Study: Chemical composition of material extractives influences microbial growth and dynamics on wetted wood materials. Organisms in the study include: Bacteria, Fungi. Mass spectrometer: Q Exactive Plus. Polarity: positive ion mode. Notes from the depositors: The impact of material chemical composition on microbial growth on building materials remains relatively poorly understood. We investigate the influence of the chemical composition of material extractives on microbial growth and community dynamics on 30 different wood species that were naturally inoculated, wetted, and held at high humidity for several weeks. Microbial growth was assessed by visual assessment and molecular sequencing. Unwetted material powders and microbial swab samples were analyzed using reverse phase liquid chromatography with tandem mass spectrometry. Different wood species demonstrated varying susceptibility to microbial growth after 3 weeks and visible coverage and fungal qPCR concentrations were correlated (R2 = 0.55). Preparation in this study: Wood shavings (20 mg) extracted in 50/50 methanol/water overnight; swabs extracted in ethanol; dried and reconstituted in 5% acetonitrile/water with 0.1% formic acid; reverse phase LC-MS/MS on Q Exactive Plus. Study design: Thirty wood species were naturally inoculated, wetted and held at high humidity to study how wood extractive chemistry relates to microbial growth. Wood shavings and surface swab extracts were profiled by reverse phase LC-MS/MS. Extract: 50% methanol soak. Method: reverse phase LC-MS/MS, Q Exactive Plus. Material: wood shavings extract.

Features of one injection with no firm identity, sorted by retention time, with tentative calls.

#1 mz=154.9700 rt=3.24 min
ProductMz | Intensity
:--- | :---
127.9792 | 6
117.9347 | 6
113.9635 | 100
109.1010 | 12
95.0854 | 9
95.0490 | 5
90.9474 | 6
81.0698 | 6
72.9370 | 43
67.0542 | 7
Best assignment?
Reads as inorganic or metal-containing ion.

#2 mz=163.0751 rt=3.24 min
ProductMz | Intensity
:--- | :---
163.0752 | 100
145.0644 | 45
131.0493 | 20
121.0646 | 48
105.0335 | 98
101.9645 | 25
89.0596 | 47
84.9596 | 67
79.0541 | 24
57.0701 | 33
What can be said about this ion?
Likely formula C10H10O2 ([M+H]+, ion C10H11O2+).
Ranked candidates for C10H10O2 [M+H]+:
Benzoylacetone, CC(=O)CC(=O)c1ccccc1: 33%
other: 67%
Annotated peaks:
163.0752 precursor
145.0644 C10H9O+
131.0493 C9H7O+
121.0646 C8H9O+
105.0335 C7H5O+
79.0541 C6H7+

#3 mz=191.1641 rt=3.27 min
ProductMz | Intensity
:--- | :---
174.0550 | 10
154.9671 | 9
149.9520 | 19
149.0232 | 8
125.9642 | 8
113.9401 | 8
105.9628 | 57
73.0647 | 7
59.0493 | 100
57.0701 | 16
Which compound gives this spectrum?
Likely formula C10H22O3 ([M+H]+, ion C10H23O3+). Class: Organooxygen compounds.
Ranked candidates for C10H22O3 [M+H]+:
1-(1-butoxypropan-2-yloxy)propan-2-ol, CCCCOCC(C)OCC(C)O: 18%
2-(2-butoxypropoxy)propan-1-ol, CCCCOC(C)COC(C)CO: 5%
other: 77%
Annotated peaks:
73.0647 C4H9O+
59.0493 C3H7O+
57.0701 C4H9+

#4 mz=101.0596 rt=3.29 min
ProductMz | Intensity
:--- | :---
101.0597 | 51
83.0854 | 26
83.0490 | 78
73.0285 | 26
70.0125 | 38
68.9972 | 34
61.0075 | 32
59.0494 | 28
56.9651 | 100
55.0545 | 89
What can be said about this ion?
Likely formula C5H8O2 ([M+H]+, ion C5H9O2+).

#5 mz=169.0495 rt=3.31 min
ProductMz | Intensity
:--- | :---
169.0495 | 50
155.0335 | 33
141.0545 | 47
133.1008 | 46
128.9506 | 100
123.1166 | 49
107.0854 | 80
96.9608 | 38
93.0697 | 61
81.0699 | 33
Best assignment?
Likely formula C8H8O4 ([M+H]+, ion C8H9O4+). Much of the strong signal is not assigned to this ion.

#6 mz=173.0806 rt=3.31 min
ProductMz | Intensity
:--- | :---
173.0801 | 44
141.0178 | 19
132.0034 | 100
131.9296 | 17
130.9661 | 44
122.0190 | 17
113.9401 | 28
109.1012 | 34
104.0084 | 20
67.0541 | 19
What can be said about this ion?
Ion formula probably C8H13O4+. A better scan would help confirm this. Much of the strong signal is not assigned to this ion.

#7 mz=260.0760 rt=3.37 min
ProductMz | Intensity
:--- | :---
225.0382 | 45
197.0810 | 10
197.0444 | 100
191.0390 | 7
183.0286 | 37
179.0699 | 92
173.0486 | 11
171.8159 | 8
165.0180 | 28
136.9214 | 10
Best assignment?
Ion formula probably C10H14NO7+. This ion alone may not settle the call.
Annotated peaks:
225.0382 C10H9O6+
197.0444 C9H9O5+
183.0286 C8H7O5+
165.0180 C8H5O4+

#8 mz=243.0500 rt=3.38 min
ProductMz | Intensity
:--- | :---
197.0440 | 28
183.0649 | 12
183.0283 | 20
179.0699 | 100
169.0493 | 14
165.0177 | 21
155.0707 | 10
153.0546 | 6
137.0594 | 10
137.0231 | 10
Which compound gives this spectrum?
Ion formula probably C10H11O7+.
Annotated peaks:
197.0440 C9H9O5+
183.0283 C8H7O5+
169.0493 C8H9O4+
165.0177 C8H5O4+
155.0707 C8H11O3+
153.0546 C8H9O3+
137.0594 C8H9O2+
137.0231 C7H5O3+

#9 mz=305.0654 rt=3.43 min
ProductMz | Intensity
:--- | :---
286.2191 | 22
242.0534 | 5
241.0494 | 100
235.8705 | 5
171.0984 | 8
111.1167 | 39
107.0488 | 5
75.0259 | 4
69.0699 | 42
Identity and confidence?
Ion formula probably C15H13O7+. A better scan would help confirm this.

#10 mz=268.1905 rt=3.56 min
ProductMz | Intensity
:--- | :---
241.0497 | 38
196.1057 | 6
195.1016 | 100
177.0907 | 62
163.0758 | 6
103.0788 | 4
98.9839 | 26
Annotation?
Ion formula C15H26NO3+; adduct and structure open. Much of the strong signal is not assigned to this ion.

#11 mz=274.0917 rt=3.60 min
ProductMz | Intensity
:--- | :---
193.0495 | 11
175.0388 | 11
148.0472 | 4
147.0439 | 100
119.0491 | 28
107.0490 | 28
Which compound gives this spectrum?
[M+NH4]+ of C11H12O7; best candidate, uncertain: Piscidic Acid, O=C(O)C(O)C(O)(Cc1ccc(O)cc1)C(=O)O.
Ranked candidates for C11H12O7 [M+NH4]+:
Piscidic Acid, O=C(O)C(O)C(O)(Cc1ccc(O)cc1)C(=O)O: 51%
O=C(O)Cc1ccc(O)c(C(O)C(O)C(=O)O)c1: 5%
other: 44%
Annotated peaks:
193.0495 C10H9O4+
175.0388 C10H7O3+
147.0439 C9H7O2+
119.0491 C8H7O+
107.0490 C7H7O+

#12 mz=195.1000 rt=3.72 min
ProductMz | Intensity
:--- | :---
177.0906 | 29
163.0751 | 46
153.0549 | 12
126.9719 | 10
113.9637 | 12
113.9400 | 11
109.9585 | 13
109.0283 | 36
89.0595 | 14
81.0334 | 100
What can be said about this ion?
Likely formula C11H14O3 ([M+H]+, ion C11H15O3+).
Annotated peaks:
177.0906 C11H13O2+
163.0751 C10H11O2+
153.0549 C8H9O3+
109.0283 C6H5O2+
81.0334 C5H5O+

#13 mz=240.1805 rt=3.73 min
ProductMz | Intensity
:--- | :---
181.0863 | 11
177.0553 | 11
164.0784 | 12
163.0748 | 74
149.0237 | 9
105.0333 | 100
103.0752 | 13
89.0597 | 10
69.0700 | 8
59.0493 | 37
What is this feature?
Ion formula C10H26NO5+; adduct and structure open.

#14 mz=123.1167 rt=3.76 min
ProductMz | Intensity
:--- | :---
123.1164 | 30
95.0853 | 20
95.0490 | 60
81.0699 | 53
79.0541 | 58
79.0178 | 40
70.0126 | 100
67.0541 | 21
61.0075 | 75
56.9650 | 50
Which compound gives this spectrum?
Ion formula probably C9H15+. The call may need more than this one scan.

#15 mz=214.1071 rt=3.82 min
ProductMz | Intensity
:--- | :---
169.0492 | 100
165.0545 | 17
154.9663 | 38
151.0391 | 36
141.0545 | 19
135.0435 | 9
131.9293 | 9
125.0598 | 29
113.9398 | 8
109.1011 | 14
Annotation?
Ion formula probably C10H16NO4+.
Annotated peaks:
169.0492 C8H9O4+
165.0545 C9H9O3+
151.0391 C8H7O3+
141.0545 C7H9O3+
135.0435 C8H7O2+
125.0598 C7H9O2+
109.1011 C8H13+

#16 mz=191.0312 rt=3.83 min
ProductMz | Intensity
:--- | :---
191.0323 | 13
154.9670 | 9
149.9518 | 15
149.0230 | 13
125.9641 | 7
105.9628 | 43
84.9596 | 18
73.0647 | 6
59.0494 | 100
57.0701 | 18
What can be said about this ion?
Ion formula C8H8NaO4+; adduct and structure open. This ion alone may not settle the call.

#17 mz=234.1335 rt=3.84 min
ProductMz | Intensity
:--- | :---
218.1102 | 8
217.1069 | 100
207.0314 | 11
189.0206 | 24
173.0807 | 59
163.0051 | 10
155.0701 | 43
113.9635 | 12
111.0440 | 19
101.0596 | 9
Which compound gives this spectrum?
[M+NH4]+ of C10H16O5, probably Lactone G (AA-DEG), O=C1CCCCC(=O)OCCOCCO1.
Ranked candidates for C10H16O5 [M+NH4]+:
Lactone G (AA-DEG), O=C1CCCCC(=O)OCCOCCO1: 82%
other: 18%
Annotated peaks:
217.1069 C10H17O5+
173.0807 C8H13O4+
155.0701 C8H11O3+
111.0440 C6H7O2+
101.0596 C5H9O2+

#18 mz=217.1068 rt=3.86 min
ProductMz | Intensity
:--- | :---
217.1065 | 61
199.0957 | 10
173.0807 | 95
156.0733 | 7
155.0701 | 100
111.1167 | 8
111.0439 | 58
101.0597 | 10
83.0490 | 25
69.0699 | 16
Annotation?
[M+H]+ of C10H16O5; best candidate, uncertain: Lactone G (AA-DEG), O=C1CCCCC(=O)OCCOCCO1.
Ranked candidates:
Lactone G (AA-DEG), O=C1CCCCC(=O)OCCOCCO1 as [M+H]+: 65%
bis(2-hydroxyethyl) hexanedioate, O=C(CCCCC(=O)OCCO)OCCO as [M+H-H2O]+: 7%
6-[2-(2-hydroxyethoxy)ethoxy]-6-oxohexanoic acid, O=C(O)CCCCC(=O)OCCOCCO as [M+H-H2O]+: 6%
other: 22%
Annotated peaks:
217.1065 precursor
199.0957 C10H15O4+
173.0807 C8H13O4+
155.0701 C8H11O3+
111.1167 C8H15+
111.0439 C6H7O2+
101.0597 C5H9O2+
83.0490 C5H7O+
69.0699 C5H9+

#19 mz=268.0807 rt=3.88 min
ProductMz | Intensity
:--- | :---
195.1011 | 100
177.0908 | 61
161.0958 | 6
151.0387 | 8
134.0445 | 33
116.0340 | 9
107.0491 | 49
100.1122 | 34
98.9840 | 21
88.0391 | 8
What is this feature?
Likely formula C12H13NO6 ([M+H]+, ion C12H14NO6+).

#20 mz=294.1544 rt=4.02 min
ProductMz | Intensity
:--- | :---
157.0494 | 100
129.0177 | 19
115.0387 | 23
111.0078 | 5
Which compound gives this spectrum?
[M+NH4]+ of C12H20O7, probably Triethyl citrate, CCOC(=O)CC(O)(CC(=O)OCC)C(=O)OCC. Class: Carboxylic acids and derivatives.
Ranked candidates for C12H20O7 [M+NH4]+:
Triethyl citrate, CCOC(=O)CC(O)(CC(=O)OCC)C(=O)OCC: 87%
other: 13%
Annotated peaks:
157.0494 C7H9O4+
129.0177 C5H5O4+
115.0387 C5H7O3+
111.0078 C5H3O3+

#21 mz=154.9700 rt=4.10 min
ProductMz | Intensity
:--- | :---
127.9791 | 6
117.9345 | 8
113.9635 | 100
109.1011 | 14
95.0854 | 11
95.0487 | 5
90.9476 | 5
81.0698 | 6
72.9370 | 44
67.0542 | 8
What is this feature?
Reads as inorganic or metal-containing ion.

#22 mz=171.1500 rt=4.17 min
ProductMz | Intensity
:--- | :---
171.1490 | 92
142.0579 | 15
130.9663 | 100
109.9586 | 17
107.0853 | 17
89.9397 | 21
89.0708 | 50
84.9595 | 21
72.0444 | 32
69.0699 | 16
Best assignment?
Ion formula C9H19N2O+; adduct and structure open.

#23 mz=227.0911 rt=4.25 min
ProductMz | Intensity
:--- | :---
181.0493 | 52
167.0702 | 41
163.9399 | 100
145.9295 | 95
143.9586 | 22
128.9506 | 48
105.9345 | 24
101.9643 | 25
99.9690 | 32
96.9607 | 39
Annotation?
Likely formula C11H14O5 ([M+H]+, ion C11H15O5+). Much of the strong signal is not assigned to this ion.

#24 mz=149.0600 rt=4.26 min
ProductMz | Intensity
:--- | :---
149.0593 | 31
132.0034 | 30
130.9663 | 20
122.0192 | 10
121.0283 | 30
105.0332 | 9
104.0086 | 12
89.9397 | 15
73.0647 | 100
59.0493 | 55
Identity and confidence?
Ion formula C9H9O2+; adduct and structure open.

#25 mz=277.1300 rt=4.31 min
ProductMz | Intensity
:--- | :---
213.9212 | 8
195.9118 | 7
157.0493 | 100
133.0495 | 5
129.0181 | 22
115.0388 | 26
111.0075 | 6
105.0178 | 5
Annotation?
[M+H]+ of C12H20O7; best candidate, uncertain: Triethyl citrate, CCOC(=O)CC(O)(CC(=O)OCC)C(=O)OCC. Class: Carboxylic acids and derivatives.
Ranked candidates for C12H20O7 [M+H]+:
Triethyl citrate, CCOC(=O)CC(O)(CC(=O)OCC)C(=O)OCC: 62%
triethyl 1-hydroxypropane-1,2,3-tricarboxylate, CCOC(=O)CC(C(=O)OCC)C(O)C(=O)OCC: 3%
2,5-diethoxy-3-ethoxycarbonyl-5-oxopentanoic acid, CCOC(=O)CC(C(=O)OCC)C(OCC)C(=O)O: 3%
other: 32%
Annotated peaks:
157.0493 C7H9O4+
133.0495 C5H9O4+
129.0181 C5H5O4+
115.0388 C5H7O3+
111.0075 C5H3O3+
105.0178 C3H5O4+

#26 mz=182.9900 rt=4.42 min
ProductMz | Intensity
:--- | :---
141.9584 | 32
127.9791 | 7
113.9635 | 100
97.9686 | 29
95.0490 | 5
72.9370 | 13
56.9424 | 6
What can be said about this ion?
Reads as inorganic or metal-containing ion.

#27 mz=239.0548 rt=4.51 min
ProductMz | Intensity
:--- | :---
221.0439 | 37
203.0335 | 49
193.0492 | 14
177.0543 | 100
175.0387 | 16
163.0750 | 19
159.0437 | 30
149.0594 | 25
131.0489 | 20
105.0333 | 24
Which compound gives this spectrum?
Likely formula C11H10O6 ([M+H]+, ion C11H11O6+).
Annotated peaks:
221.0439 C11H9O5+
203.0335 C11H7O4+
193.0492 C10H9O4+
177.0543 C10H9O3+
175.0387 C10H7O3+
159.0437 C10H7O2+
149.0594 C9H9O2+
131.0489 C9H7O+
105.0333 C7H5O+

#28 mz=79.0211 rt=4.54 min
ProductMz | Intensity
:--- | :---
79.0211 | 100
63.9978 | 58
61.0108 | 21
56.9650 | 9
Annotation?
[M+H]+ of C2H6OS; probably Dimethyl sulfoxide, C[S+](C)[O-] or a near isomer.
Ranked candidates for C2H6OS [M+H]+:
Dimethyl sulfoxide, C[S+](C)[O-]: 45%
other: 55%
Annotated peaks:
79.0211 precursor
61.0108 C2H5S+

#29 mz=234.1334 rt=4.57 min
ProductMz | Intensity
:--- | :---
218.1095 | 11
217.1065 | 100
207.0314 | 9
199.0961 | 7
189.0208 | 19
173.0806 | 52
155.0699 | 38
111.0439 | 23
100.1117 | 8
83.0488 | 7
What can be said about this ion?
[M+NH4]+ of C10H16O5, probably Lactone G (AA-DEG), O=C1CCCCC(=O)OCCOCCO1.
Ranked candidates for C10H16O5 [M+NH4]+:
Lactone G (AA-DEG), O=C1CCCCC(=O)OCCOCCO1: 82%
other: 18%
Annotated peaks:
217.1065 C10H17O5+
199.0961 C10H15O4+
173.0806 C8H13O4+
155.0699 C8H11O3+
111.0439 C6H7O2+
83.0488 C5H7O+

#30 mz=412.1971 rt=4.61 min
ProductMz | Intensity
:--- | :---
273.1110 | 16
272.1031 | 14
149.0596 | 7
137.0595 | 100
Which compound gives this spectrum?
Likely formula C20H26O8 ([M+NH4]+, ion C20H30NO8+).
Annotated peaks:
149.0596 C9H9O2+
137.0595 C8H9O2+

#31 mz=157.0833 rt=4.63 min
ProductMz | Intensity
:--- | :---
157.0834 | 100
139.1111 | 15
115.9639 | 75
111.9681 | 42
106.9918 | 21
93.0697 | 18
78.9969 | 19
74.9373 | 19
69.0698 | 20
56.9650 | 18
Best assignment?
Ion formula probably C6H14NaO3+. The call may need more than this one scan. Much of the strong signal is not assigned to this ion.

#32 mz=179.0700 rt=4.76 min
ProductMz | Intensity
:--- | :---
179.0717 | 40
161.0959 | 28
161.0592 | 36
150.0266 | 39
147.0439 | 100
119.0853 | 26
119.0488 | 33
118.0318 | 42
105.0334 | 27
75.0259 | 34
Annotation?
Likely formula C10H10O3 ([M+H]+, ion C10H11O3+).
Ranked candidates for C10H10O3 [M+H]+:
Methyl 4-hydroxycinnamate, COC(=O)C=Cc1ccc(O)cc1: 28%
methyl 6-oxo-3a,6a-dihydro-3H-pentalene-1-carboxylate, COC(=O)C1=CCC2C=CC(=O)C12: 5%
Coniferyl aldehyde, COc1cc(C=CC=O)ccc1O: 5%
other: 62%
Annotated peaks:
179.0717 precursor
161.0592 C10H9O2+
147.0439 C9H7O2+
119.0488 C8H7O+
105.0334 C7H5O+

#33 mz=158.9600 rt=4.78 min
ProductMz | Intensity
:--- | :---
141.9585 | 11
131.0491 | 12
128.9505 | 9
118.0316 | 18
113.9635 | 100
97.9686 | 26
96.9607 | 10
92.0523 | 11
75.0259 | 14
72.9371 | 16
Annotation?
Reads as inorganic or metal-containing ion.

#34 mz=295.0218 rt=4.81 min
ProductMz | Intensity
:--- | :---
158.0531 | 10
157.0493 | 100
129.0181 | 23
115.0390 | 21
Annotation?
Likely formula C11H12O7 ([M+K]+, ion C11H12KO7+). This ion alone may not settle the call.
Annotated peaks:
157.0493 C7H9O4+
129.0181 C5H5O4+
115.0390 C5H7O3+
